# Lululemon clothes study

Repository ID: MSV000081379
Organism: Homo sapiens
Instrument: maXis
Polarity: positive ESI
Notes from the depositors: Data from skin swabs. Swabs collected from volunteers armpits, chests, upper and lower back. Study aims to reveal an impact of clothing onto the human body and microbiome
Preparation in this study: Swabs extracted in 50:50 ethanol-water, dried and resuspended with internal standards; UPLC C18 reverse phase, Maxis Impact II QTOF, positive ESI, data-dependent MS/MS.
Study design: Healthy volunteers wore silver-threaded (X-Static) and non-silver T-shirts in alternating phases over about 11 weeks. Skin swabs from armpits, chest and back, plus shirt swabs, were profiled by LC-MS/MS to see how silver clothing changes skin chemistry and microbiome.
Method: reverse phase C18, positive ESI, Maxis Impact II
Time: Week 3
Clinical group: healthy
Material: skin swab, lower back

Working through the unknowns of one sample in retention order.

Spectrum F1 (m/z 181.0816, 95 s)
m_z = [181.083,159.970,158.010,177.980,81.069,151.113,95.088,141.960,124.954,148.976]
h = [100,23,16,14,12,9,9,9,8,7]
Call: Tentative composition C8H14NaO3+. Another ion of the same compound would help confirm this.

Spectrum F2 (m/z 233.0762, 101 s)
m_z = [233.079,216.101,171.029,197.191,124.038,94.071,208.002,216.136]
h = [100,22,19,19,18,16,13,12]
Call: Tentative composition C11H14NaO4+. Another ion of the same compound would help confirm this.

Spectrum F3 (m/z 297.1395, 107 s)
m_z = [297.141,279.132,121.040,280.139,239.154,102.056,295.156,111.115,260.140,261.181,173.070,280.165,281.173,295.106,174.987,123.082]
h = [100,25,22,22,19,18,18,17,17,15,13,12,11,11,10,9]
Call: Tentative composition C12H22N2NaO5+. This scan alone may not settle the call. (p = 0.59)

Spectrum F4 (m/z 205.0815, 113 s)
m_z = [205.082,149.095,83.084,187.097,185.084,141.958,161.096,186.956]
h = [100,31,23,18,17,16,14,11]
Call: Tentative composition C10H14NaO3+. Another ion of the same compound would help confirm this.

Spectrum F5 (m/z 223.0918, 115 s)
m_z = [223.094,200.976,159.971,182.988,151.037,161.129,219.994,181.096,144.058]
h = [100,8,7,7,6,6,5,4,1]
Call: Tentative composition C10H16NaO4+. This scan alone may not settle the call.

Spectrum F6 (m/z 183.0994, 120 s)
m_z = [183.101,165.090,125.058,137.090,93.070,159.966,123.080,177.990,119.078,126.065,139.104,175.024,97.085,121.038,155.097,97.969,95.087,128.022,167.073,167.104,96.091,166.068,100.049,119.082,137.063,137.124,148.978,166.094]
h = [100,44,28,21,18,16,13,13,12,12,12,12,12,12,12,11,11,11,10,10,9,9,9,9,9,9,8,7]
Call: Ion formula C10H15O3+; adduct and structure open. This scan alone may not settle the call.

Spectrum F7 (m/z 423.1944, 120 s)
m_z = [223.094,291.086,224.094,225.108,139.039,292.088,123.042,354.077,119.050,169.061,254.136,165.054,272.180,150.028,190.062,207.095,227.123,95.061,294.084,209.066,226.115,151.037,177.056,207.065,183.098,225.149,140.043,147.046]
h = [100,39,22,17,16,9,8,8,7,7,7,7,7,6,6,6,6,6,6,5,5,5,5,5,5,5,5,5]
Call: Tentative composition C20H32NaO8+. This scan alone may not settle the call. (p = 0.81)

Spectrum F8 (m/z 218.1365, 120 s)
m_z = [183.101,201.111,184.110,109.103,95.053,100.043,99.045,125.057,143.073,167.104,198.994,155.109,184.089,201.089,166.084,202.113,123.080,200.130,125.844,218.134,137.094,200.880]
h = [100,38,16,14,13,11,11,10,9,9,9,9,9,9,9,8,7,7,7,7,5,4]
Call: C10H20NO4+; most likely C10H16O4 as [M+NH4]+. No structure assigned. This scan alone may not settle the call. (p = 0.91).
Chance of each structure for C10H16O4 [M+NH4]+: 6,9-dioxo-decanoic acid, CC(=O)CCC(=O)CCCCC(=O)O (0.29); 2-[1-(carboxymethyl)cyclohexyl]acetic acid, O=C(O)CC1(CC(=O)O)CCCCC1 (0.04); not listed (0.67)

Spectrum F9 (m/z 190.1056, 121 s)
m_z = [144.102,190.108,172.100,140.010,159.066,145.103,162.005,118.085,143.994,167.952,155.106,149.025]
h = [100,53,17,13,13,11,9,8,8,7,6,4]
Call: Ion formula C8H16NO4+; adduct and structure open. Likely class: Carboxylic acids and derivatives. This scan alone may not settle the call. (p = 0.97)

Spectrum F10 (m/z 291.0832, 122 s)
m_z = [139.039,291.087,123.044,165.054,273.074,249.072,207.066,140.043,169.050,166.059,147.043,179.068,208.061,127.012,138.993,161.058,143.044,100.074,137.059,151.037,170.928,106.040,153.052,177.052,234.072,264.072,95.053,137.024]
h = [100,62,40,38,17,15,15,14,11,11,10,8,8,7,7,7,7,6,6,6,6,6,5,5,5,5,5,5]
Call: Tentative composition C15H15O6+. Likely class: Flavonoids. (p = 0.86).
Chance of each structure for C15H14O6 [M+H]+: epicatechin, Oc1cc(O)c2c(c1)OC(c1ccc(O)c(O)c1)C(O)C2 (0.26); 2-(2,3-dihydroxyphenyl)-3,4-dihydro-2H-chromene-3,5,7-triol, Oc1cc(O)c2c(c1)OC(c1cccc(O)c1O)C(O)C2 (0.05); 2-(4-hydroxyphenyl)-2,4-dihydrochromene-3,3,5,7-tetrol, Oc1ccc(C2Oc3cc(O)cc(O)c3CC2(O)O)cc1 (0.05); not listed (0.64)

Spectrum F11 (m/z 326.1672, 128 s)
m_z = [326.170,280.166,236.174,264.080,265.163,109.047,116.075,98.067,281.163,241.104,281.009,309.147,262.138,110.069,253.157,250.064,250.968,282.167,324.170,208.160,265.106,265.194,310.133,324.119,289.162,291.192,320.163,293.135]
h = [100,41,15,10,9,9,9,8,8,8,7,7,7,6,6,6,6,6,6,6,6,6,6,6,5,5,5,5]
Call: Tentative composition C15H24N3O5+. This scan alone may not settle the call.

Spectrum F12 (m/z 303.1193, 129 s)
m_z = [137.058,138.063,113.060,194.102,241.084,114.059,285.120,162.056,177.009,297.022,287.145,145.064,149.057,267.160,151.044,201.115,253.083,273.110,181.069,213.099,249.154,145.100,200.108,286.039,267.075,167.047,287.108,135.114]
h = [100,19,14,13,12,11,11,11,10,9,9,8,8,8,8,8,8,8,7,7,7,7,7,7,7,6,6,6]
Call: Ion formula C17H19O5+; adduct and structure open. This scan alone may not settle the call. (p = 0.93)

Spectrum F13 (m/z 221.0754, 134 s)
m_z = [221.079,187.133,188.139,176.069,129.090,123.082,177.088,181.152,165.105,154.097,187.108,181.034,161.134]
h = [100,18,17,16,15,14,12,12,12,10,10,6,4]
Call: Tentative composition C10H14NaO4+. Another ion of the same compound would help confirm this.

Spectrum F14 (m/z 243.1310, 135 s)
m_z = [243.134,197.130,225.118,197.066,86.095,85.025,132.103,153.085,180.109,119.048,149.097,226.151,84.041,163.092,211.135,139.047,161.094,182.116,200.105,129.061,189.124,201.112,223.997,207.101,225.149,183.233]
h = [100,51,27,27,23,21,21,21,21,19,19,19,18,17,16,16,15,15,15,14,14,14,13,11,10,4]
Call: Ion formula C11H19N2O4+; adduct and structure open. This scan alone may not settle the call.

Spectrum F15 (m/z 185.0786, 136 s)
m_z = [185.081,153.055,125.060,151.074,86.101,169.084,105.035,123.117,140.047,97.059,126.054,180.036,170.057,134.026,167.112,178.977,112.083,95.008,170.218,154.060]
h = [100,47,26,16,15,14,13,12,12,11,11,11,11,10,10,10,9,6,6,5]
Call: Ion formula C9H13O4+; adduct and structure open. This scan alone may not settle the call.

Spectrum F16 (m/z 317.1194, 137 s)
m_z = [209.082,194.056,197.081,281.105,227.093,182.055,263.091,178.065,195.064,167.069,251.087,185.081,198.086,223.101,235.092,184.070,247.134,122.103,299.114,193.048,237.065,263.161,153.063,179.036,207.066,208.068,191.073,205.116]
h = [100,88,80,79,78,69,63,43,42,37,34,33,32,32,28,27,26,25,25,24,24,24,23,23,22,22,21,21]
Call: Tentative composition C14H21O8+. This scan alone may not settle the call. (p = 0.80)

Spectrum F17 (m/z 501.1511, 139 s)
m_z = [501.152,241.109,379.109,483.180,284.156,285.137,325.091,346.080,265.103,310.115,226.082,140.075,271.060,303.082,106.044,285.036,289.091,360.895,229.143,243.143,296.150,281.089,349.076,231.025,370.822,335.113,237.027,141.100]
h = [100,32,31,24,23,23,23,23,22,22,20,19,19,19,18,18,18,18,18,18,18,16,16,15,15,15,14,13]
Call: Tentatively Kelampayoside A, COc1cc(OC2OC(COC3OCC(O)(CO)C3O)C(O)C(O)C2O)cc(OC)c1OC or a related isomer (C20H30O13, [M+Na]+). Another ion of the same compound would help confirm this. (p = 0.63)

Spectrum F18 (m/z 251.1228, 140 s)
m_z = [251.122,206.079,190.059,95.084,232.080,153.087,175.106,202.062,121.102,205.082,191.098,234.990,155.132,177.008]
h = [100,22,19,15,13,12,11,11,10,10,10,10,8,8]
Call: Tentative composition C12H20NaO4+. This scan alone may not settle the call.

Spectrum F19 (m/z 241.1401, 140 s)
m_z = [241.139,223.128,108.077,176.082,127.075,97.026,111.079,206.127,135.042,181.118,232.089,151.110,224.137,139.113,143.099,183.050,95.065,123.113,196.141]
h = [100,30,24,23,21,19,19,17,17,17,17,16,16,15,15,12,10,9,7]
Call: Precursor loses H2O to 223.128, C2H4O2 to 181.118.
